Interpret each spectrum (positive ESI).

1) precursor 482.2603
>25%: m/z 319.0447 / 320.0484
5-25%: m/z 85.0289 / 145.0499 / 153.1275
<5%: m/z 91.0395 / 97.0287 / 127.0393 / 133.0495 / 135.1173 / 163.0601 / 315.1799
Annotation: Assigned ions: 153.1275 C10H17O+, 145.0499 C6H9O4+, 85.0289 C4H5O2+. Ion C21H40NO11+, likely [M+NH4]+ of C21H36O11; structure open. Some main peaks are unassigned, so the spectrum may be mixed. Observed at 4.2 min.

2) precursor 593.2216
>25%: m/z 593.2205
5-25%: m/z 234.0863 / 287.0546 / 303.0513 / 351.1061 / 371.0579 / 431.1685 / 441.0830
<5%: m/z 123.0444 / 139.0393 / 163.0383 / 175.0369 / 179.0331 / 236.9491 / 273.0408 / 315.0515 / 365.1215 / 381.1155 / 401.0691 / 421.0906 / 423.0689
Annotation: Mass differences fit C6H10O5 to 431.1685. [M+Na]+ of C27H38O13; a weak lead is Rourinoside, COc1cc(C(OC2OC(CO)C(O)C(O)C2O)C(CO)Oc2c(OC)cc(CCCO)cc2OC)ccc1O or something close to it. Likely class: Lignan glycosides. A better scan would help confirm this. Observed at 4.1 min.
Possible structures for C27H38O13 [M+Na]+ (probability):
Rourinoside, COc1cc(C(OC2OC(CO)C(O)C(O)C2O)C(CO)Oc2c(OC)cc(CCCO)cc2OC)ccc1O, p=0.34
none of these, p=0.66

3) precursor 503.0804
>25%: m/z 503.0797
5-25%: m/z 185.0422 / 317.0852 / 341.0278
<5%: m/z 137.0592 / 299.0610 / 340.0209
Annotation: Mass differences fit C6H10O5 to 341.0278. Assigned ions: 299.0610 C9H15O11+, 185.0422 C6H10NaO5+, 137.0592 C8H9O2+. [M+Na]+ of C21H20O13; a weak lead is Myricetin-3-O-galactoside, O=c1c(OC2OC(CO)C(O)C(O)C2O)c(-c2cc(O)c(O)c(O)c2)oc2cc(O)cc(O)c12 or something close to it. Likely class: Flavonoids. Observed at 4.2 min.
Possible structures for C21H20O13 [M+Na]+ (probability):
Myricetin-3-O-galactoside, O=c1c(OC2OC(CO)C(O)C(O)C2O)c(-c2cc(O)c(O)c(O)c2)oc2cc(O)cc(O)c12, p=0.64
none of these, p=0.36

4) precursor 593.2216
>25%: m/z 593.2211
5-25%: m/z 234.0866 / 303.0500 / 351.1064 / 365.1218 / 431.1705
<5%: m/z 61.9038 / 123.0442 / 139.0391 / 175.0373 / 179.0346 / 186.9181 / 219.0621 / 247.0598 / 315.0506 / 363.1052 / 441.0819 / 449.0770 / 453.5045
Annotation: Mass differences fit C6H10O5 to 431.1705. [M+Na]+ of C27H38O13; a weak lead is Rourinoside, COc1cc(C(OC2OC(CO)C(O)C(O)C2O)C(CO)Oc2c(OC)cc(CCCO)cc2OC)ccc1O or something close to it. A better scan would help confirm this. Observed at 4.1 min.
Possible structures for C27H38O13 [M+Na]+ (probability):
Rourinoside, COc1cc(C(OC2OC(CO)C(O)C(O)C2O)C(CO)Oc2c(OC)cc(CCCO)cc2OC)ccc1O, p=0.34
none of these, p=0.66

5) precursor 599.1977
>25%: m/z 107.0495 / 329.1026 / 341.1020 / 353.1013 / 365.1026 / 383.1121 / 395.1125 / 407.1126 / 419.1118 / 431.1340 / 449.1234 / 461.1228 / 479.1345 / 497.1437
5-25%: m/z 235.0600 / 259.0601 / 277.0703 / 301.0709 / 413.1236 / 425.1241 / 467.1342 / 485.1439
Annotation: Fragments: 449.1234 C25H21O8+, 431.1340 C22H23O9+, 419.1118 C24H19O7+, 107.0495 C7H7O+. [M+H]+ of C27H34O15; best candidate, uncertain: Phloretin + C-Hex, C-Hex, O=C(CCc1ccc(O)cc1)c1c(O)c(C2OC(CO)C(O)C(O)C2O)c(O)c(C2OC(CO)C(O)C(O)C2O)c1O. Likely class: Linear 1,3-diarylpropanoids. Observed at 4.3 min.
Possible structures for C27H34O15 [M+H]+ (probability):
Phloretin + C-Hex, C-Hex, O=C(CCc1ccc(O)cc1)c1c(O)c(C2OC(CO)C(O)C(O)C2O)c(O)c(C2OC(CO)C(O)C(O)C2O)c1O, p=0.52
O=C(CCc1cc(C2OC(CO)C(O)C(O)C2O)c(O)c(C2OC(CO)C(O)C(O)C2O)c1)c1c(O)cc(O)cc1O, p=0.03
none of these, p=0.45

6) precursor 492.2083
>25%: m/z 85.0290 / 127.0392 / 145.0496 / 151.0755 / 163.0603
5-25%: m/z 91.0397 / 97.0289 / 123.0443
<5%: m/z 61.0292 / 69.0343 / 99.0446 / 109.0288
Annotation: Main product ions: 151.0755 C9H11O2+, 145.0496 C6H9O4+, 127.0392 C6H7O3+, 85.0290 C4H5O2+. [M+NH4]+ of C21H30O12; probably C=CCc1ccc(OC2OC(COC3OC(CO)C(O)C(O)C3O)C(O)C(O)C2O)c(O)c1 or a near isomer. Likely class: Organooxygen compounds. Observed at 4.1 min.

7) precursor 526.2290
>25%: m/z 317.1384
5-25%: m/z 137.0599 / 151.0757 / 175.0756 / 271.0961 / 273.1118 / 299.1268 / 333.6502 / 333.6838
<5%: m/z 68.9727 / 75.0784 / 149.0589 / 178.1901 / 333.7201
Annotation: [M+NH4]+ of C25H32O11; a weak lead is 4,7'-Epoxy-3'-methoxy-4',5,9,9'-lignanetetrol 9'-glucoside, COc1cc(C2Oc3c(O)cc(CCCO)cc3C2COC2OC(CO)C(O)C(O)C2O)ccc1O or something close to it. Likely class: 2-arylbenzofuran flavonoids. Observed at 3.8 min.
Possible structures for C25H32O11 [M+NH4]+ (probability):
4,7'-Epoxy-3'-methoxy-4',5,9,9'-lignanetetrol 9'-glucoside, COc1cc(C2Oc3c(O)cc(CCCO)cc3C2COC2OC(CO)C(O)C(O)C2O)ccc1O, p=0.28
Massonianoside D, COc1cc(C2Oc3c(O)cc(CCCO)cc3C2CO)ccc1OC1OC(CO)C(O)C(O)C1O, p=0.04
none of these, p=0.68

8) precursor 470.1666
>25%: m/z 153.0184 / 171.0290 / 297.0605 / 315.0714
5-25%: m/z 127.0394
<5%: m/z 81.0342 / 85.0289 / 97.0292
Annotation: Fragment formulas: 315.0714 C13H15O9+, 297.0605 C13H13O8+, 171.0290 C7H7O5+, 153.0184 C7H5O4+, 127.0394 C6H7O3+. [M+NH4]+ of C21H24O11; a weak lead is O=C(OCC1OC(Oc2ccc(CCO)cc2)C(O)C(O)C1O)c1cc(O)c(O)c(O)c1 or something close to it. Observed at 3.8 min.
Possible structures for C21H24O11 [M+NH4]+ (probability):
6'-O-Galloylsalidroside, O=C(OCC1OC(OCCc2ccc(O)cc2)C(O)C(O)C1O)c1cc(O)c(O)c(O)c1, p=0.10
O=C(OCC1OC(Oc2ccc(CCO)cc2)C(O)C(O)C1O)c1cc(O)c(O)c(O)c1, p=0.10
none of these, p=0.80

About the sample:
Organism: Hamamelis vernalis
Mass spectrometer: Orbitrap Fusion
Material: stem
Setting: botanical garden, adult live plants
Study: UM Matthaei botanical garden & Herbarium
